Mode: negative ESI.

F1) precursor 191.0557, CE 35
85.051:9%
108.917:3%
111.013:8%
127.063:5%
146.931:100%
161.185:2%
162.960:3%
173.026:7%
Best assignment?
Tentative composition C7H11O6-. This scan alone may not settle the call. Much of the strong signal is not assigned to this ion. The spectrum may be mixed. Observed at 513 s.

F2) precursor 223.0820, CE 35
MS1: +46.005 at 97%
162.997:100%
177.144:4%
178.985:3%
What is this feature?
Tentative composition C8H15O7-. This scan alone may not settle the call. Much of the strong signal is not assigned to this ion. Observed at 518 s.

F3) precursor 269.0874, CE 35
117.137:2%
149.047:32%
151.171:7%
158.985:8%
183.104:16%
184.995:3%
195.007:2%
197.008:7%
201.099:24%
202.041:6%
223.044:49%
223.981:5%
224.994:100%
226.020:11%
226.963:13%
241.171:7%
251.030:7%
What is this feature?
Tentative composition C9H17O9-. This ion alone may not settle the call. Much of the strong signal is not assigned to this ion. The spectrum may be mixed. Observed at 522 s.

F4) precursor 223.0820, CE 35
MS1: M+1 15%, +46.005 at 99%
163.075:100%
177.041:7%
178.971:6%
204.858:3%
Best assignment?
Tentative composition C8H15O7-. This scan alone may not settle the call. Much of the strong signal is not assigned to this ion. Observed at 526 s.

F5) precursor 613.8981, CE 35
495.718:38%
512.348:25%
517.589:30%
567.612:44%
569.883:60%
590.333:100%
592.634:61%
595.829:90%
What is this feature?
Reads as inorganic or metal-containing ion. (p = 0.65) The spectrum may be mixed. Observed at 530 s.

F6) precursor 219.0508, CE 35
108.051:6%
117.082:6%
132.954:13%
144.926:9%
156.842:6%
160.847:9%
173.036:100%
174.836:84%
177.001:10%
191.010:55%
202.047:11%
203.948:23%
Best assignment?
Tentative composition C8H11O7-. This scan alone may not settle the call. Much of the strong signal is not assigned to this ion. Observed at 530 s.

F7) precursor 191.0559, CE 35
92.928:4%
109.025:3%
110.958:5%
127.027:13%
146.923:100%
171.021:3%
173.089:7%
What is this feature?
Tentative composition C7H11O6-. Much of the strong signal is not assigned to this ion. Observed at 530 s.

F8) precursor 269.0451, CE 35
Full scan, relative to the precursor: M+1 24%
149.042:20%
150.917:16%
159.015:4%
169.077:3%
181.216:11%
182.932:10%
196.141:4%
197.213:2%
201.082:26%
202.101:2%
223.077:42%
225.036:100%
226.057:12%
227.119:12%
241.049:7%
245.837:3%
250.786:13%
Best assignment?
Tentative composition C15H9O5-. Much of the strong signal is not assigned to this ion. Observed at 533 s.

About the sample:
Listed for the study as a whole: Petroselinum crispum, blank sample
Mass spectrometer: LTQ-FT (Thermo Fisher Scientific)
Sample metadata: treatment: greenhouse grown; organism: Petroselinum crispum; cultivar: Paramount
Data set: LC-MS analysis of parsley
